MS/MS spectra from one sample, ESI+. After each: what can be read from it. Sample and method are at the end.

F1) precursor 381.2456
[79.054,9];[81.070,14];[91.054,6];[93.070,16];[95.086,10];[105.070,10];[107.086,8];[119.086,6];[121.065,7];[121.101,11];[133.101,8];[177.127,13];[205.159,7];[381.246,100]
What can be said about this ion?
Tentative formulas, best first: C22H37O3S+, score 0.54. If C22H37O3S+: peaks explained: 205.159 C14H21O+, 177.127 C12H17O+, 133.101 C10H13+, 121.101 C9H13+, 121.065 C8H9O+, 119.086 C9H11+, 107.086 C8H11+, 105.070 C8H9+, 95.086 C7H11+, 93.070 C7H9+, 91.054 C7H7+, 81.070 C6H9+, 79.054 C6H7+. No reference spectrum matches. Elutes at 478 s.

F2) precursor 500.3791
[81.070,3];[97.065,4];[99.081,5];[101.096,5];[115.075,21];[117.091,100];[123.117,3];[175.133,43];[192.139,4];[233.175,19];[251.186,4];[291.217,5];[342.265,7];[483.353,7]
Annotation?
[M+NH4]+ of C24H50O9, probably PPG (8), CC(O)COC(C)COC(C)COC(C)COC(C)COC(C)COC(C)COC(C)CO. Class: Organooxygen compounds. Confidence 0.76. Elutes at 480 s.
Candidates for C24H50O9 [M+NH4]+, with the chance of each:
- PPG (8), CC(O)COC(C)COC(C)COC(C)COC(C)COC(C)COC(C)COC(C)CO (76%)
- OCCCOCCCOCCCOCCCOCCCOCCCOCCCOCCCO (5%)
- CC(O)COC(C)COC(C)COC(C)COCC(C)OCC(C)OCC(C)OCC(C)O (4%)
- other (15%)
Annotated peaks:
- m/z 97.065 C6H9O+
- m/z 99.081 C6H11O+
- m/z 101.096 C6H13O+
- m/z 115.075 C6H11O2+
- m/z 117.091 C6H13O2+
- m/z 175.133 C9H19O3+
- m/z 192.139 C12H18NO+
- m/z 233.175 C12H25O4+
- m/z 251.186 C12H27O5+
- m/z 483.353 C24H51O9+

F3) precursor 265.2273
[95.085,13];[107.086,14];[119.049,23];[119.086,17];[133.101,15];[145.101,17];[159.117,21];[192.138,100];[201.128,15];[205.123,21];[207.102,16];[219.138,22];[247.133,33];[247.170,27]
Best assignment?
Tentative composition C16H29N2O+. The call may need more than this one scan. Confidence 0.75. Elutes at 482 s.
Annotated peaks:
- m/z 95.085 C7H11+
- m/z 107.086 C8H11+
- m/z 119.049 C8H7O+
- m/z 119.086 C9H11+
- m/z 133.101 C10H13+
- m/z 145.101 C11H13+
- m/z 192.138 C12H18NO+

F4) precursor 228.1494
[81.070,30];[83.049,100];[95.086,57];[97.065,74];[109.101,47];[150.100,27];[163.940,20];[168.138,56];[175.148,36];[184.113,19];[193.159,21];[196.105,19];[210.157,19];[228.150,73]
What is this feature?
Tentative composition C14H18N3+. This scan alone may not settle the call. Elutes at 482 s.

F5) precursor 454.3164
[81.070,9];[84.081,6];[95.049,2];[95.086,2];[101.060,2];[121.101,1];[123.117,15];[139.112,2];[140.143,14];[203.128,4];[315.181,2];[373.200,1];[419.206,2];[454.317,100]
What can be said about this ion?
Tentative composition C25H44NO6+. Confidence 0.79. Elutes at 484 s.
Annotated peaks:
- m/z 81.070 C6H9+
- m/z 84.081 C5H10N+
- m/z 95.049 C6H7O+
- m/z 95.086 C7H11+
- m/z 101.060 C5H9O2+
- m/z 121.101 C9H13+
- m/z 123.117 C9H15+
- m/z 139.112 C9H15O+
- m/z 140.143 C9H18N+
- m/z 203.128 C10H19O4+
- m/z 315.181 C16H27O6+
- m/z 454.317 precursor

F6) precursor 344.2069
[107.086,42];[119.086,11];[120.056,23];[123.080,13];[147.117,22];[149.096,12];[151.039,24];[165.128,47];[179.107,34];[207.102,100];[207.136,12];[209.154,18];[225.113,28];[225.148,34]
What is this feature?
Tentative composition C17H30NO6+. Another ion of the same compound would help confirm this. Confidence 0.67. Elutes at 486 s.
Annotated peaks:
- m/z 107.086 C8H11+
- m/z 119.086 C9H11+
- m/z 123.080 C8H11O+
- m/z 147.117 C11H15+
- m/z 149.096 C10H13O+
- m/z 151.039 C8H7O3+
- m/z 165.128 C11H17O+
- m/z 179.107 C11H15O2+
- m/z 209.154 C13H21O2+
- m/z 225.113 C12H17O4+
- m/z 225.148 C13H21O3+

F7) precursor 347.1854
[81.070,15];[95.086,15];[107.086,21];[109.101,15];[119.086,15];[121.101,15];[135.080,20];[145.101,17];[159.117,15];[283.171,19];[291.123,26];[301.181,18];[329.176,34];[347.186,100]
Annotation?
Ion formula C20H27O5+; adduct and structure open. Confidence 0.99. Elutes at 491 s.
Annotated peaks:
- m/z 81.070 C6H9+
- m/z 95.086 C7H11+
- m/z 107.086 C8H11+
- m/z 109.101 C8H13+
- m/z 119.086 C9H11+
- m/z 121.101 C9H13+
- m/z 135.080 C9H11O+
- m/z 145.101 C11H13+
- m/z 159.117 C12H15+
- m/z 291.123 C16H19O5+
- m/z 301.181 C19H25O3+
- m/z 347.186 precursor

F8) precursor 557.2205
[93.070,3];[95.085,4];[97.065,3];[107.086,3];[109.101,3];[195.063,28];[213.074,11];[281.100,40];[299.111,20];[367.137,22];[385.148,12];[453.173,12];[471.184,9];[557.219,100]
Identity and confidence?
[M+Na]+ of C24H38O13; best candidate, uncertain: CC(O)CC(=O)OC(C)CC(=O)OC(C)CC(=O)OC(C)CC(=O)OC(C)CC(=O)OC(C)CC(=O)O. Class: Carboxylic acids and derivatives. Confidence 0.53. Elutes at 492 s.
Candidates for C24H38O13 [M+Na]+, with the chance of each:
- CC(O)CC(=O)OC(C)CC(=O)OC(C)CC(=O)OC(C)CC(=O)OC(C)CC(=O)OC(C)CC(=O)O (53%)
- other (47%)
Annotated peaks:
- m/z 93.070 C7H9+
- m/z 95.085 C7H11+
- m/z 97.065 C6H9O+
- m/z 107.086 C8H11+
- m/z 109.101 C8H13+
- m/z 195.063 C8H12NaO4+
- m/z 213.074 C8H14NaO5+
- m/z 281.100 C12H18NaO6+
- m/z 299.111 C12H20NaO7+
- m/z 367.137 C16H24NaO8+
- m/z 385.148 C16H26NaO9+
- m/z 453.173 C20H30NaO10+
- m/z 471.184 C20H32NaO11+
- m/z 557.219 precursor

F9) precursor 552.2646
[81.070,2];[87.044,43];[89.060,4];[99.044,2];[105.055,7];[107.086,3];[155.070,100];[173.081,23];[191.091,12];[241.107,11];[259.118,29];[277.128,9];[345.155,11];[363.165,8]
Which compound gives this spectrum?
[M+NH4]+ of C24H38O13, probably CC(O)CC(=O)OC(C)CC(=O)OC(C)CC(=O)OC(C)CC(=O)OC(C)CC(=O)OC(C)CC(=O)O. Class: Carboxylic acids and derivatives. Confidence 0.76. Elutes at 493 s.
Candidates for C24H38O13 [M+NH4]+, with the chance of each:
- CC(O)CC(=O)OC(C)CC(=O)OC(C)CC(=O)OC(C)CC(=O)OC(C)CC(=O)OC(C)CC(=O)O (76%)
- other (24%)
Annotated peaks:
- m/z 87.044 C4H7O2+
- m/z 105.055 C4H9O3+
- m/z 155.070 C8H11O3+
- m/z 173.081 C8H13O4+
- m/z 191.091 C8H15O5+
- m/z 241.107 C12H17O5+
- m/z 259.118 C12H19O6+
- m/z 277.128 C12H21O7+
- m/z 345.155 C16H25O8+
- m/z 363.165 C16H27O9+

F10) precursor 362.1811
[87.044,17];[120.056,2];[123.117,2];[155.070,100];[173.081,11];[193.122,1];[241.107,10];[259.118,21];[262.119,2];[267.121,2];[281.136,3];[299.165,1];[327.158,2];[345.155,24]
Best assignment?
[M+NH4]+ of C16H24O8; best candidate, uncertain: CC1CC(=O)OC(C)CC(=O)OC(C)CC(=O)OC(C)CC(=O)O1. Confidence 0.60. Elutes at 497 s.
Candidates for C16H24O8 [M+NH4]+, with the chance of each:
- CC1CC(=O)OC(C)CC(=O)OC(C)CC(=O)OC(C)CC(=O)O1 (60%)
- other (40%)
Annotated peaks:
- m/z 87.044 C4H7O2+
- m/z 155.070 C8H11O3+
- m/z 173.081 C8H13O4+
- m/z 241.107 C12H17O5+
- m/z 259.118 C12H19O6+
- m/z 345.155 C16H25O8+

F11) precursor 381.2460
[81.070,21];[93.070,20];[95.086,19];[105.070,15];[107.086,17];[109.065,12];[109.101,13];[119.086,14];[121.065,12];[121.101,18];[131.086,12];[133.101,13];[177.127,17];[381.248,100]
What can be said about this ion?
Tentative formulas, best first: C22H37O3S+, score 0.53. If C22H37O3S+: fragments: 177.127 C12H17O+, 133.101 C10H13+, 131.086 C10H11+, 121.101 C9H13+, 121.065 C8H9O+, 119.086 C9H11+, 109.101 C8H13+, 109.065 C7H9O+, 107.086 C8H11+, 105.070 C8H9+, 95.086 C7H11+, 93.070 C7H9+, 81.070 C6H9+. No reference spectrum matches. Elutes at 499 s.

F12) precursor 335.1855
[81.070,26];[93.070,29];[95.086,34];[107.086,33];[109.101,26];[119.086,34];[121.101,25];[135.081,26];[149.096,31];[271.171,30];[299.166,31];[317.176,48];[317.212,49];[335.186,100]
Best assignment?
Ion formula C19H27O5+; adduct and structure open. Confidence 1.00. Elutes at 500 s.
Annotated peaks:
- m/z 81.070 C6H9+
- m/z 93.070 C7H9+
- m/z 95.086 C7H11+
- m/z 107.086 C8H11+
- m/z 109.101 C8H13+
- m/z 119.086 C9H11+
- m/z 121.101 C9H13+
- m/z 135.081 C9H11O+
- m/z 149.096 C10H13O+
- m/z 317.176 C19H25O4+
- m/z 335.186 precursor

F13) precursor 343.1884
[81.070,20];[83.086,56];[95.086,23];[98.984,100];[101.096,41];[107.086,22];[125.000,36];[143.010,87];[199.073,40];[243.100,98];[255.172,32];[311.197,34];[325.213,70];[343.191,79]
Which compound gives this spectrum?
Small ions: 107.086 C8H11+, 101.096 C6H13O+, 95.086 C7H11+, 83.086 C6H11+, 81.070 C6H9+. Formula: undetermined. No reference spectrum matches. Elutes at 501 s.

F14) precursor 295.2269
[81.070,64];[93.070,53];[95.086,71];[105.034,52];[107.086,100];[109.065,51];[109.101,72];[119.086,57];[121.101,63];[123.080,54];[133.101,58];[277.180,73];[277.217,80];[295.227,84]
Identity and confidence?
C18H31O3+; most likely C18H30O3 as [M+H]+. No structure assigned. Confidence 0.71. Elutes at 502 s.
Annotated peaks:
- m/z 81.070 C6H9+
- m/z 93.070 C7H9+
- m/z 95.086 C7H11+
- m/z 105.034 C7H5O+
- m/z 107.086 C8H11+
- m/z 109.065 C7H9O+
- m/z 109.101 C8H13+
- m/z 119.086 C9H11+
- m/z 121.101 C9H13+
- m/z 123.080 C8H11O+
- m/z 133.101 C10H13+
- m/z 277.217 C18H29O2+
- m/z 295.227 precursor

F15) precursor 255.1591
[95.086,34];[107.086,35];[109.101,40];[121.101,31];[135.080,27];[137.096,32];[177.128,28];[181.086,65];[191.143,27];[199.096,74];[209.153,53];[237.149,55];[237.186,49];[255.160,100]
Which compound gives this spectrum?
Ion formula C14H23O4+; adduct and structure open. This scan alone may not settle the call. Confidence 0.97. Elutes at 503 s.
Annotated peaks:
- m/z 95.086 C7H11+
- m/z 107.086 C8H11+
- m/z 109.101 C8H13+
- m/z 121.101 C9H13+
- m/z 135.080 C9H11O+
- m/z 137.096 C9H13O+
- m/z 177.128 C12H17O+
- m/z 181.086 C10H13O3+
- m/z 191.143 C13H19O+
- m/z 199.096 C10H15O4+
- m/z 209.153 C13H21O2+
- m/z 237.149 C14H21O3+
- m/z 255.160 precursor

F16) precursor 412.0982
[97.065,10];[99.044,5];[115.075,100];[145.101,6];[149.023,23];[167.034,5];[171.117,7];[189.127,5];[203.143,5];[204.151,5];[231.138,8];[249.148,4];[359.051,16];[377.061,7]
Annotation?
Small ions: 171.117 C13H15+, 145.101 C11H13+, 115.075 C6H11O2+, 99.044 C5H7O2+, 97.065 C6H9O+. Tentative formulas, best first: C19H23ClNO5S+, score 0.23. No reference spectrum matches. Elutes at 508 s.

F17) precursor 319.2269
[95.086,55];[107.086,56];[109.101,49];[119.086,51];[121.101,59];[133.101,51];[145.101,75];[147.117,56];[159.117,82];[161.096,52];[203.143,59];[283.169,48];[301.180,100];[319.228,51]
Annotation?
Ion formula C20H31O3+; adduct and structure open. Confidence 1.00. Elutes at 508 s.
Annotated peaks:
- m/z 95.086 C7H11+
- m/z 107.086 C8H11+
- m/z 109.101 C8H13+
- m/z 119.086 C9H11+
- m/z 121.101 C9H13+
- m/z 133.101 C10H13+
- m/z 145.101 C11H13+
- m/z 147.117 C11H15+
- m/z 159.117 C12H15+
- m/z 161.096 C11H13O+
- m/z 203.143 C14H19O+
- m/z 319.228 precursor

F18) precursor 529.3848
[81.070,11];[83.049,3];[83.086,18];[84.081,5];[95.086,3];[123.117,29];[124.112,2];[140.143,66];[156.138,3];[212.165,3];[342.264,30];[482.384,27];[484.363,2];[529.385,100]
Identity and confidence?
Tentative composition C28H53N2O7+. Confidence 0.58. Elutes at 509 s.
Annotated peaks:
- m/z 81.070 C6H9+
- m/z 83.049 C5H7O+
- m/z 83.086 C6H11+
- m/z 84.081 C5H10N+
- m/z 95.086 C7H11+
- m/z 123.117 C9H15+
- m/z 140.143 C9H18N+
- m/z 156.138 C9H18NO+
- m/z 212.165 C12H22NO2+
- m/z 342.264 C19H36NO4+
- m/z 529.385 precursor

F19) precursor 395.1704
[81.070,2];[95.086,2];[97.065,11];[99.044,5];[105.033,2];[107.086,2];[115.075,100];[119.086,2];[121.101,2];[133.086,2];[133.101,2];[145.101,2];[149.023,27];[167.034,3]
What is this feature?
C20H27O8+; most likely C20H26O8 as [M+H]+. No structure assigned. Confidence 0.89. Elutes at 511 s.
Candidates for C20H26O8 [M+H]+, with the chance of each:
- 6-[2-(5-carboxypentoxycarbonyl)benzoyl]oxyhexanoic acid, O=C(O)CCCCCOC(=O)c1ccccc1C(=O)OCCCCCC(=O)O (6%)
- CC1(C)OCC(COC(=O)c2ccccc2C(=O)OCC2COC(C)(C)O2)O1 (6%)
- other (88%)
Annotated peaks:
- m/z 97.065 C6H9O+
- m/z 99.044 C5H7O2+
- m/z 115.075 C6H11O2+
- m/z 149.023 C8H5O3+

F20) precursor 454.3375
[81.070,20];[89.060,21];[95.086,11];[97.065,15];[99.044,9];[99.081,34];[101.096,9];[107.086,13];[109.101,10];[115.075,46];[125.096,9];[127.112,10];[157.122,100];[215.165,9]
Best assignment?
Tentative composition C22H48NO8+. The call may need more than this one scan. Confidence 0.55. Elutes at 517 s.
Annotated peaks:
- m/z 81.070 C6H9+
- m/z 89.060 C4H9O2+
- m/z 95.086 C7H11+
- m/z 97.065 C6H9O+
- m/z 99.044 C5H7O2+
- m/z 99.081 C6H11O+
- m/z 101.096 C6H13O+
- m/z 107.086 C8H11+
- m/z 109.101 C8H13+
- m/z 115.075 C6H11O2+
- m/z 125.096 C8H13O+
- m/z 127.112 C8H15O+
- m/z 157.122 C9H17O2+
- m/z 215.165 C12H23O3+

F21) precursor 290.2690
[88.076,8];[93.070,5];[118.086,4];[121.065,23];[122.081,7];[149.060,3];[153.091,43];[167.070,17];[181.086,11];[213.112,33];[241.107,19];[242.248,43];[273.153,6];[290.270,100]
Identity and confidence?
C16H36NO3+; most likely C16H36NO3 as [M]+. No structure assigned. Elutes at 519 s.

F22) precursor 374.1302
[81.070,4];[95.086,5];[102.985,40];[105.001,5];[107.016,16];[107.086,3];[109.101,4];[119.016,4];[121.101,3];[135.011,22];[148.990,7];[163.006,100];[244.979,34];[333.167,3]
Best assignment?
Tentative composition C13H28NO7S2+. Confidence 0.71. Elutes at 519 s.
Candidates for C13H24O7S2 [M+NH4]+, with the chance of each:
- COC(=O)CSC(C(=O)OC(C)(C)C)S(=O)(=O)OC(C)(C)C (in silico) (10%)
- other (90%)
Annotated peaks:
- m/z 95.086 C7H11+
- m/z 102.985 C3H3O2S+
- m/z 105.001 C3H5O2S+
- m/z 107.016 C3H7O2S+
- m/z 135.011 C4H7O3S+
- m/z 148.990 C4H5O4S+
- m/z 163.006 C5H7O4S+
- m/z 244.979 C5H9O7S2+

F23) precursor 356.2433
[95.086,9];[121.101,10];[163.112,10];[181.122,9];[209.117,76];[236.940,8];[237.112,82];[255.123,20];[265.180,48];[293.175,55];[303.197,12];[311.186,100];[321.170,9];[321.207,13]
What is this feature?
C19H34NO5+; most likely C19H30O5 as [M+NH4]+. No structure assigned. Confidence 0.87. Elutes at 521 s.
Annotated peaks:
- m/z 95.086 C7H11+
- m/z 121.101 C9H13+
- m/z 163.112 C11H15O+
- m/z 181.122 C11H17O2+
- m/z 209.117 C12H17O3+
- m/z 255.123 C13H19O5+
- m/z 265.180 C16H25O3+
- m/z 293.175 C17H25O4+
- m/z 303.197 C19H27O3+
- m/z 311.186 C17H27O5+

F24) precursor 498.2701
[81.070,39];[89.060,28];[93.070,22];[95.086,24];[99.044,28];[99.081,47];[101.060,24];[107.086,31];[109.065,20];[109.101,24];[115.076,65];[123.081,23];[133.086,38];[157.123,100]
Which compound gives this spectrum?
C25H40NO9+; most likely C25H36O9 as [M+NH4]+. No structure assigned. This scan alone may not settle the call. Confidence 0.84. Elutes at 523 s.
Annotated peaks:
- m/z 81.070 C6H9+
- m/z 89.060 C4H9O2+
- m/z 93.070 C7H9+
- m/z 95.086 C7H11+
- m/z 99.044 C5H7O2+
- m/z 99.081 C6H11O+
- m/z 101.060 C5H9O2+
- m/z 107.086 C8H11+
- m/z 109.065 C7H9O+
- m/z 109.101 C8H13+
- m/z 115.076 C6H11O2+
- m/z 123.081 C8H11O+
- m/z 133.086 C6H13O3+
- m/z 157.123 C9H17O2+

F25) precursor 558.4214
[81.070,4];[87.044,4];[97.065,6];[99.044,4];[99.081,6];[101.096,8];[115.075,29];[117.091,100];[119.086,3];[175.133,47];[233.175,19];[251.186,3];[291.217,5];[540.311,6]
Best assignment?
[M+NH4]+ of C27H56O10; best candidate, uncertain: PPG (9), CC(O)COC(C)COC(C)COC(C)COC(C)COC(C)COC(C)COC(C)COC(C)CO. Class: Organooxygen compounds. Confidence 0.65. Elutes at 523 s.
Candidates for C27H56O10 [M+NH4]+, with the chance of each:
- PPG (9), CC(O)COC(C)COC(C)COC(C)COC(C)COC(C)COC(C)COC(C)COC(C)CO (65%)
- other (35%)
Annotated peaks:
- m/z 97.065 C6H9O+
- m/z 99.081 C6H11O+
- m/z 101.096 C6H13O+
- m/z 115.075 C6H11O2+
- m/z 117.091 C6H13O2+
- m/z 175.133 C9H19O3+
- m/z 233.175 C12H25O4+
- m/z 291.217 C15H31O5+

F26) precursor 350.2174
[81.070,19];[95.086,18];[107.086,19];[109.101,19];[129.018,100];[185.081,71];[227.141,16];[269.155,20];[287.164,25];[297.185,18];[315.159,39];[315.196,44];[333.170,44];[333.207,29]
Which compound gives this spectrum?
C16H32NO7+; most likely C16H28O7 as [M+NH4]+. No structure assigned. This scan alone may not settle the call. Confidence 0.93. Elutes at 524 s.
Annotated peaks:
- m/z 81.070 C6H9+
- m/z 95.086 C7H11+
- m/z 107.086 C8H11+
- m/z 109.101 C8H13+
- m/z 129.018 C5H5O4+
- m/z 185.081 C9H13O4+

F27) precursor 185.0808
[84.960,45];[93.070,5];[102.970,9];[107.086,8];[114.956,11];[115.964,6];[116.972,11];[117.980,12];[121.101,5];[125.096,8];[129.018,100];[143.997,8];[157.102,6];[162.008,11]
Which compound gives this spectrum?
Tentative composition C9H13O4+. Possibly formed in the source. Confidence 0.87. Elutes at 524 s.
Annotated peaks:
- m/z 93.070 C7H9+
- m/z 107.086 C8H11+
- m/z 129.018 C5H5O4+

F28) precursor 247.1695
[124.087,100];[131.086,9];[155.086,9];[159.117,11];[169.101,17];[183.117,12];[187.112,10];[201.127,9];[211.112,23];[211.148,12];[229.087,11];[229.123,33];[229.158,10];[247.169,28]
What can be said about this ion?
Ion formula C16H23O2+; adduct and structure open. Elutes at 525 s.

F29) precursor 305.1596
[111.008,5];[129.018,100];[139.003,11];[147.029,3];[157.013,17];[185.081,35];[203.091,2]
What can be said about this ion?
Tentatively 5-butoxy-3-butoxycarbonyl-3-hydroxy-5-oxopentanoic acid, CCCCOC(=O)CC(O)(CC(=O)O)C(=O)OCCCC or a related isomer (C14H24O7, [M+H]+). Class: Carboxylic acids and derivatives. Confidence 0.52. Elutes at 525 s.
Candidates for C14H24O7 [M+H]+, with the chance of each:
- 5-butoxy-3-butoxycarbonyl-3-hydroxy-5-oxopentanoic acid, CCCCOC(=O)CC(O)(CC(=O)O)C(=O)OCCCC (31%)
- 1,3-Dibutyl citrate, CCCCOC(=O)CC(O)(CC(=O)OCCCC)C(=O)O (22%)
- CCCCOC(=O)CC(O)(CC(=O)OCC)C(=O)OCC (3%)
- other (44%)
Annotated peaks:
- m/z 111.008 C5H3O3+
- m/z 129.018 C5H5O4+
- m/z 157.013 C6H5O5+
- m/z 185.081 C9H13O4+

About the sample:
Source given for the study: environmental samples
MS platform: Q Exactive
Study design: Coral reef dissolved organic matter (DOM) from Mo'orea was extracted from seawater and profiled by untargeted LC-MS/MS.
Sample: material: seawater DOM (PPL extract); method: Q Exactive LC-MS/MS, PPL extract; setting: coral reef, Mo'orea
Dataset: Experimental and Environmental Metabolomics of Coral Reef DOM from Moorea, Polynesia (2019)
